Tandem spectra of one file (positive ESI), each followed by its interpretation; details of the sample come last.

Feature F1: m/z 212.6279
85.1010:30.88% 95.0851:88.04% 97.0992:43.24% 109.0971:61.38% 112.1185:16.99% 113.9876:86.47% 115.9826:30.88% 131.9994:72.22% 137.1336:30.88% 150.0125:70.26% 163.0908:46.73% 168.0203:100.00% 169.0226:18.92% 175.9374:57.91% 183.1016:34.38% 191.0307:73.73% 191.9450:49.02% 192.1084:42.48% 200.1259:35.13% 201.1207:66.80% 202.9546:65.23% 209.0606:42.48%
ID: Unassigned. RT 6.1 min.

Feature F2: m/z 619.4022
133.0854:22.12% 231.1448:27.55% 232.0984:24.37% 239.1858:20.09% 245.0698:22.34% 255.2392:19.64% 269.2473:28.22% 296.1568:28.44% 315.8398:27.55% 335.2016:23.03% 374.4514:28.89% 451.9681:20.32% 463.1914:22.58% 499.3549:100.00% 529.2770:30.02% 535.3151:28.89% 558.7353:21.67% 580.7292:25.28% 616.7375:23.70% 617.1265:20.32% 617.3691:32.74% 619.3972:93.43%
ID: Best ion formula, uncertain: C30H60NaO11+. Another ion of the same compound would help confirm this. RT 6.3 min.

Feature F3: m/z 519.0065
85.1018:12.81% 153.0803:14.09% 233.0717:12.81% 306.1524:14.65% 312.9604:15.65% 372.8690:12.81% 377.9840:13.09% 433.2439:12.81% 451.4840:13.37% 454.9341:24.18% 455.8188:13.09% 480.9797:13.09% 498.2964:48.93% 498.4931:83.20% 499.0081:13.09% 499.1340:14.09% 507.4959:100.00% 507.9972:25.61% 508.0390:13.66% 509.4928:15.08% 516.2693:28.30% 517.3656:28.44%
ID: Mass differences fit C2H8NO4P to 377.9840. RT 6.5 min.

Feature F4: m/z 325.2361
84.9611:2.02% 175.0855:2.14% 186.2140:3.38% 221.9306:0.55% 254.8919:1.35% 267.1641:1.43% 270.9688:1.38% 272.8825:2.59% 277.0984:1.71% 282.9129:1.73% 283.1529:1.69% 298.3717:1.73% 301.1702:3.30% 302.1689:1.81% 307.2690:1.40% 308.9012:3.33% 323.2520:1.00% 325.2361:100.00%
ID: The ion is C17H34NaO4+. Another ion of the same compound would help confirm this. RT 6.5 min.

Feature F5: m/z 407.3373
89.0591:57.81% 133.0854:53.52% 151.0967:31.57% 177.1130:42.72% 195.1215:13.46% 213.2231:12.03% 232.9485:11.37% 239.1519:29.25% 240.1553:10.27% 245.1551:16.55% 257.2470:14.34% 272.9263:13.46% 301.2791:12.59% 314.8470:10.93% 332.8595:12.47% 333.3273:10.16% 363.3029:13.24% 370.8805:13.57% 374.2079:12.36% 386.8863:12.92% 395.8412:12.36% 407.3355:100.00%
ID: Tentatively Laureth-5, CCCCCCCCCCCCOCCOCCOCCOCCOCCO or a related isomer (C22H46O6, [M+H]+). RT 6.7 min.

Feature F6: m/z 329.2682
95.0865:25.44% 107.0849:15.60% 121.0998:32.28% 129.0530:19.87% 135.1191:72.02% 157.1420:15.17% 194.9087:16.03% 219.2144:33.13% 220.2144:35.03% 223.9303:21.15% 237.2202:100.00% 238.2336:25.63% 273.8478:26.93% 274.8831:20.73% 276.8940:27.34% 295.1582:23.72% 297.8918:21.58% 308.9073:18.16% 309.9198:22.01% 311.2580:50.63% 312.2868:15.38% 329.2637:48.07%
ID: Probably MG 16:1, C19H36O4, as [M+H]+. Much of the strong signal is not assigned to this ion. RT 6.7 min.

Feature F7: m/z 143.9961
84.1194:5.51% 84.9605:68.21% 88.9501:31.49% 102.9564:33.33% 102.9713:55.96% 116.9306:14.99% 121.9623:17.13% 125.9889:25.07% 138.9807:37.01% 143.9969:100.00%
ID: Reads as inorganic or metal-containing ion. A better scan would help confirm this. RT 6.8 min.

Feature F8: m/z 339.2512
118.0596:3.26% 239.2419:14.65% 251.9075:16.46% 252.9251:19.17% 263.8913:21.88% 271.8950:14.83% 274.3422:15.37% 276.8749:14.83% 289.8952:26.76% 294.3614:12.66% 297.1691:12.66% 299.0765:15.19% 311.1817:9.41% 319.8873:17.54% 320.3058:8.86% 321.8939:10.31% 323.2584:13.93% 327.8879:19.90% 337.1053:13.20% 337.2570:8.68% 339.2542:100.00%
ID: The ion is C18H36NaO4+. Another ion of the same compound would help confirm this. Much of the strong signal is not assigned to this ion. RT 6.8 min.

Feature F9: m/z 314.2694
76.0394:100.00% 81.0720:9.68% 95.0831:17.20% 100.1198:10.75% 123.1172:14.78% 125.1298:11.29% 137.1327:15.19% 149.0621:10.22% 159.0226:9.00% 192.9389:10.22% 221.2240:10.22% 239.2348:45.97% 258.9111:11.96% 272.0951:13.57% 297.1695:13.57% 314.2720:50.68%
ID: [M+H]+ of C18H35NO3; probably N-palmitoylglycine, CCCCCCCCCCCCCCCC(=O)NCC(=O)O or a near isomer. Likely class: Carboxylic acids and derivatives. A better scan would help confirm this. RT 6.8 min.
Peak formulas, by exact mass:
- 314.2720 precursor
- 239.2348 C16H31O+
- 221.2240 C16H29+
- 137.1327 C10H17+
- 123.1172 C9H15+
- 76.0394 C2H6NO2+
Structure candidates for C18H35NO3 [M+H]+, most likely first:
- N-palmitoylglycine, CCCCCCCCCCCCCCCC(=O)NCC(=O)O, p=0.35
- none of these, p=0.65

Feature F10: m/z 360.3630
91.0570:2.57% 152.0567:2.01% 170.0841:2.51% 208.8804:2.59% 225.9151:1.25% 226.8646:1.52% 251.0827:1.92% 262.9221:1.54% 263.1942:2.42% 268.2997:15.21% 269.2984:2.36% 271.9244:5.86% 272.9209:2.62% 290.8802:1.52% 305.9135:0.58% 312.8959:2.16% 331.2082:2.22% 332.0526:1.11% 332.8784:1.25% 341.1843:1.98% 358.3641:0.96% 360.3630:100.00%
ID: [M]+ of C25H46N; probably Cetalkonium, CCCCCCCCCCCCCCCC[N+](C)(C)Cc1ccccc1 or a near isomer. RT 6.9 min.

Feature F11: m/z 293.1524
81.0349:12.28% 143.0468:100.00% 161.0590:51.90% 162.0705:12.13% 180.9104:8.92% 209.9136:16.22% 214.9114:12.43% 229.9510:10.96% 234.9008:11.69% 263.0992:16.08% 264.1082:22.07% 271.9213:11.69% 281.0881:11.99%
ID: C18H22NaO2+; most likely C18H22O2 as [M+Na]+. No structure assigned. Likely class: Benzene and substituted derivatives. Another ion of the same compound would help confirm this. RT 6.9 min.
Peak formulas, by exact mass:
- 143.0468 C8H8NaO+
- 81.0349 C5H5O+

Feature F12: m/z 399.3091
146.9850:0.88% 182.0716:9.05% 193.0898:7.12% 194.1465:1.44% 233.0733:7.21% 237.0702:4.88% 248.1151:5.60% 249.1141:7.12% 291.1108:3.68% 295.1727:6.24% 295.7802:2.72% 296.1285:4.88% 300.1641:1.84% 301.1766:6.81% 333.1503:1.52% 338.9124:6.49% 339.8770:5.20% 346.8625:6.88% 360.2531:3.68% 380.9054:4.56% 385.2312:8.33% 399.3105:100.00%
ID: Best ion formula, uncertain: C21H44NaO5+. Another ion of the same compound would help confirm this. RT 7.0 min.

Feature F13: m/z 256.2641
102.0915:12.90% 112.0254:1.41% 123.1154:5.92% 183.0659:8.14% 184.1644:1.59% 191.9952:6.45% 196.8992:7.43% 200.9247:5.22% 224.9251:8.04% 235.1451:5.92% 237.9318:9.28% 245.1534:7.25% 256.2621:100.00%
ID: Best ion formula, uncertain: C16H34NO+. A better scan would help confirm this. RT 7.1 min.

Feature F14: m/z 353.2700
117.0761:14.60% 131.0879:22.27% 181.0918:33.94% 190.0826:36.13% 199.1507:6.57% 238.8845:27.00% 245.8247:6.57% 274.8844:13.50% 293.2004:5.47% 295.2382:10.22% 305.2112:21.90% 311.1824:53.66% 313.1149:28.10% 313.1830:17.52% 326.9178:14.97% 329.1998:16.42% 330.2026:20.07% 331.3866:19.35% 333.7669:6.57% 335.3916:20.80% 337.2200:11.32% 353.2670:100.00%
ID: Best ion formula, uncertain: C19H38NaO4+. Another ion of the same compound would help confirm this. Much of the strong signal is not assigned to this ion. RT 7.1 min.

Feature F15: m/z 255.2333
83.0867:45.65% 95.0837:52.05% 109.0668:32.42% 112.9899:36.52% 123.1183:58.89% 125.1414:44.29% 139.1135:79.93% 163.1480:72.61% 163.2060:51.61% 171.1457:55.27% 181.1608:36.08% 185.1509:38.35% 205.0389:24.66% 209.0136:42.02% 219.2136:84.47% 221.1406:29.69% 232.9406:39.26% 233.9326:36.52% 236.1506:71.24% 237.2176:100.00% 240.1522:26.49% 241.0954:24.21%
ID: Best ion formula, uncertain: C16H31O2+. Much of the strong signal is not assigned to this ion. RT 7.2 min.

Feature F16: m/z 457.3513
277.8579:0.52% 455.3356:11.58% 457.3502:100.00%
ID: Best ion formula, uncertain: C26H49O6+. A better scan would help confirm this. RT 7.4 min.

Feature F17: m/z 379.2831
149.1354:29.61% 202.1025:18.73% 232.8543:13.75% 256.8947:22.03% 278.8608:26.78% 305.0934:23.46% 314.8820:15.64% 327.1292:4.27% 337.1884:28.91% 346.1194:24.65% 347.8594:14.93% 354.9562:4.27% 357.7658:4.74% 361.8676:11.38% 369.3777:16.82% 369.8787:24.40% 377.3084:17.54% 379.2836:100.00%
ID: The ion is C21H40NaO4+. Another ion of the same compound would help confirm this. Much of the strong signal is not assigned to this ion. RT 7.4 min.

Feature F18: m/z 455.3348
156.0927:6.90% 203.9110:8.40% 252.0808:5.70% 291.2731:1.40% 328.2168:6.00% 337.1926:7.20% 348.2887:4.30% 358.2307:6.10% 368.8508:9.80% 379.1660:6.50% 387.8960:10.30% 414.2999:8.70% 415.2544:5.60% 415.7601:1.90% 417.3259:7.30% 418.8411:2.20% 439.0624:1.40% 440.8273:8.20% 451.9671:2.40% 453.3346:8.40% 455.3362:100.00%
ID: Best ion formula, uncertain: C24H48NaO6+. Another ion of the same compound would help confirm this. RT 7.4 min.

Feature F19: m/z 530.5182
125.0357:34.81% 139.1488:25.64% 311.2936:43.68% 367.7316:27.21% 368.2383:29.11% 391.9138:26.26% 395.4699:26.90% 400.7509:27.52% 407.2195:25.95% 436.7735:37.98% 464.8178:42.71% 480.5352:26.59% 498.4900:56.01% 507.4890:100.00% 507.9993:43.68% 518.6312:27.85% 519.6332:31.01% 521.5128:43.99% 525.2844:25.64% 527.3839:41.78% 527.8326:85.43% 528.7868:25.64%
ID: Mass differences fit CH4O to 498.4900. RT 7.5 min.

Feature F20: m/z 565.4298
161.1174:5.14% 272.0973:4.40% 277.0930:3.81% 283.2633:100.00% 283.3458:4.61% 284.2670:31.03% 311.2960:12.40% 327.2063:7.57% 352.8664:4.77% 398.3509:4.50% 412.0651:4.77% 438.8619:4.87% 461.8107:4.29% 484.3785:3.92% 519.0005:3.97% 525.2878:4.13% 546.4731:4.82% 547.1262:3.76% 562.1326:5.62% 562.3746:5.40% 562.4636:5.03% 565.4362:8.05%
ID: Best ion formula, uncertain: C30H61O9+. A better scan would help confirm this. RT 7.6 min.
Peak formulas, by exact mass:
- 565.4362 precursor
- 311.2960 C20H39O2+
- 283.2633 C18H35O2+
- 161.1174 C8H17O3+

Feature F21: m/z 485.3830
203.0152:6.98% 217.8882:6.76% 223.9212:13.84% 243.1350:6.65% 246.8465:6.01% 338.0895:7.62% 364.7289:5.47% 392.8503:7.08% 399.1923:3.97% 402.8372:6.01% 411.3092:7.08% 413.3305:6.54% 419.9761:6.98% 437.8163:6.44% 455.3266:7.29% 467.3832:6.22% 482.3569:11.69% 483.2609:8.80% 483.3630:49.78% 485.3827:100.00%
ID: Best ion formula, uncertain: C26H54NaO6+. Another ion of the same compound would help confirm this. RT 8.0 min.

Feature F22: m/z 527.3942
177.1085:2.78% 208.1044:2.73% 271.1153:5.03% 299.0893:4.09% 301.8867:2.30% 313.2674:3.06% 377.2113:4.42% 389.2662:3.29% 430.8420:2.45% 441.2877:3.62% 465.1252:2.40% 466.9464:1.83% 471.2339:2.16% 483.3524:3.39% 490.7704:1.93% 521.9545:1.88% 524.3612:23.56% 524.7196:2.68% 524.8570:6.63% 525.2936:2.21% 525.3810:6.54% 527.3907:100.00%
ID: Best ion formula, uncertain: C28H56NaO7+. Another ion of the same compound would help confirm this. RT 8.1 min.

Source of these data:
Sample origin: Homo sapiens
MS platform: maXis
This injection: clinical group: healthy; method: C18 reverse phase, ESI positive, maXis; extract: ethanol-water 1:1; material: facial skin swab
Study: Shiseido skin samples
